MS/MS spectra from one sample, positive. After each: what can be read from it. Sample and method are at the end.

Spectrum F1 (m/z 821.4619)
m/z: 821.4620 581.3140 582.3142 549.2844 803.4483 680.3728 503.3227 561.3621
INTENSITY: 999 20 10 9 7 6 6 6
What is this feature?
C42H66N6NaO7S+; most likely C42H66N6O7S as [M+Na]+. No structure assigned. This ion alone may not settle the call. (p = 0.82). tR 214 s.
Peak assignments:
821.4620 C42H66N6NaO7S+ (precursor)
803.4483 C42H64N6NaO6S+ (H2O lost)

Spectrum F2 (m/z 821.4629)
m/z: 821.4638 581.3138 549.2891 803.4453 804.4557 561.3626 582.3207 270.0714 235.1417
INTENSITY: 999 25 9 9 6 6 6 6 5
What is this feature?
C42H66N6NaO7S+; most likely C42H66N6O7S as [M+Na]+. No structure assigned. This ion alone may not settle the call. (p = 0.80). tR 215 s.
Peak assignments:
821.4638 C42H66N6NaO7S+ (precursor)
804.4557 C42H65N6NaO6S+•
803.4453 C42H64N6NaO6S+ (H2O lost)
235.1417 C11H20N2NaO2+

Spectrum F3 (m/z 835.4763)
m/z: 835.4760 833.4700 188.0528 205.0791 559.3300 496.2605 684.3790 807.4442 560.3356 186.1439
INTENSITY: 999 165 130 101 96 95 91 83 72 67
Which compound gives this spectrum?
C43H68N6NaO7S+; most likely C43H68N6O7S as [M+Na]+. No structure assigned. This ion alone may not settle the call. (p = 0.91). tR 218 s.
Peak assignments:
807.4442 C41H64N6NaO7S+ (C2H4 lost)

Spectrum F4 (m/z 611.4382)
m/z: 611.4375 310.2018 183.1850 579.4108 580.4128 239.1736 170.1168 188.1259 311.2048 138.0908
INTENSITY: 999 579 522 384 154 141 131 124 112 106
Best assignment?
Losses from the precursor: CH4O to 579.4108. tR 219 s.

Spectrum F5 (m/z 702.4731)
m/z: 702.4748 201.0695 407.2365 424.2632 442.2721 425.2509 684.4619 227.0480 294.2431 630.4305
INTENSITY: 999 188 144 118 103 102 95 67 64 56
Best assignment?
Ranked ion formulas (unconfirmed): C36H68N3O8S+, score 0.39. Losses from the precursor: H2O to 684.4619. tR 220 s.

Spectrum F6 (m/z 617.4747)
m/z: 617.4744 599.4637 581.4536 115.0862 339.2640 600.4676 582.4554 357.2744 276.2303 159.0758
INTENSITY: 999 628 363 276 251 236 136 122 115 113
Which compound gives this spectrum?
Losses from the precursor: H2O to 599.4637, 2 H2O to 581.4536. Low-mass fragments fit 159.0758 C6H11N2O3+, 115.0862 C5H11N2O+. tR 220 s.

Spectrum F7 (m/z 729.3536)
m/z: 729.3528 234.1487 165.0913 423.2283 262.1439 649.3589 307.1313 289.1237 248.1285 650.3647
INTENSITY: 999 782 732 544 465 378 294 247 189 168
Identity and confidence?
Unassigned. tR 220 s.

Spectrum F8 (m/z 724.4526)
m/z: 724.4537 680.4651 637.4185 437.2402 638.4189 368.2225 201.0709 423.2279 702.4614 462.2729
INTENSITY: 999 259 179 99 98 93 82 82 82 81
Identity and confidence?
Losses from the precursor: CO2 to 680.4651. tR 222 s.

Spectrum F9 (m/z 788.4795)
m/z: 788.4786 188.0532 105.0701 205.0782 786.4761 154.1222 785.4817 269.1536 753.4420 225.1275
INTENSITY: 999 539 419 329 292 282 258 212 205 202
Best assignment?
Best ion formula, uncertain: C40H70NO14+. This scan alone may not settle the call. tR 223 s.

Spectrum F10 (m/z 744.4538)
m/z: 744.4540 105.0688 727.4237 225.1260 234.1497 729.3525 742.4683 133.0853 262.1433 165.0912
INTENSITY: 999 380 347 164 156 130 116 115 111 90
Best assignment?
Best ion formula, uncertain: C38H66NO13+. This scan alone may not settle the call. (p = 0.90). tR 223 s.
Peak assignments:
744.4540 C38H66NO13+ (precursor)
727.4237 C38H63O13+ (NH3 lost)
262.1433 C15H20NO3+
234.1497 C14H20NO2+
225.1260 C16H17O+
165.0912 C10H13O2+
133.0853 C6H13O3+
105.0688 C8H9+

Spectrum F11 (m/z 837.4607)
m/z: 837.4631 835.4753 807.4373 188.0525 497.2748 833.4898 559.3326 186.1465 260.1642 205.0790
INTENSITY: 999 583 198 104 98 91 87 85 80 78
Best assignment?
Best ion formula, uncertain: C42H70NaO15+. This ion alone may not settle the call. tR 223 s.

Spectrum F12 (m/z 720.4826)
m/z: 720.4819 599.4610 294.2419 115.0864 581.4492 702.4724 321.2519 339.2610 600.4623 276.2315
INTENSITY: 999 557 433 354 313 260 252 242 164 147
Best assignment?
Losses from the precursor: H2O to 702.4724. Low-mass fragments fit 115.0864 C5H11N2O+. tR 225 s.

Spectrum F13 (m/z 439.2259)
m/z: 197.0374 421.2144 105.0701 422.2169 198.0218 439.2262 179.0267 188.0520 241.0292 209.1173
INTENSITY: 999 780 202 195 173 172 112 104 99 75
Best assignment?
Ranked ion formulas (unconfirmed): C22H35N2O5S+, score 0.32. Losses from the precursor: H2O to 421.2144. Low-mass fragments fit 105.0701 C8H9+. tR 226 s.

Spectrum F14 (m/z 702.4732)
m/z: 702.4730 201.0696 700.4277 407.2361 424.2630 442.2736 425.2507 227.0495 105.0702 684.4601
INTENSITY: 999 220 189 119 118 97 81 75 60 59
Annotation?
Losses from the precursor: H2O to 684.4601. Low-mass fragments fit 105.0702 C8H9+. tR 227 s.

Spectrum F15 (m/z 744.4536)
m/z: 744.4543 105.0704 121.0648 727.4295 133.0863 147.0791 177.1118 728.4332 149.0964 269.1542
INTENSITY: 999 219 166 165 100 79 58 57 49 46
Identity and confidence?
C38H66NO13+; most likely C38H62O13 as [M+NH4]+. No structure assigned. (p = 0.81). tR 227 s.
Peak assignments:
744.4543 C38H66NO13+ (precursor)
727.4295 C38H63O13+ (NH3 lost)
269.1542 C18H21O2+
177.1118 C8H17O4+
149.0964 C10H13O+
133.0863 C6H13O3+
121.0648 C8H9O+
105.0704 C8H9+
Ranked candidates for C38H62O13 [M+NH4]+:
OCCOCCOCCOCCOCCOCCOCCOCCOCCOCCOCCOCCOc1ccc(CCc2ccccc2)cc1 (in silico), p=9%
CC(c1ccccc1)c1ccc(OCCOCCOCCOCCOCCOCCOCCOCCOCCOCCOCCOCCO)cc1 (in silico), p=4%
OCCOCCOCCOCCOCCOCCOCCOCCOCCOCCOCCOCCOc1ccccc1CCc1ccccc1 (in silico), p=3%
none of these, p=84%

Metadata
Source: Cyanobacteria
Instrument: maXis
Data set: Cyanobacteria Plate 32 33 34
MassIVE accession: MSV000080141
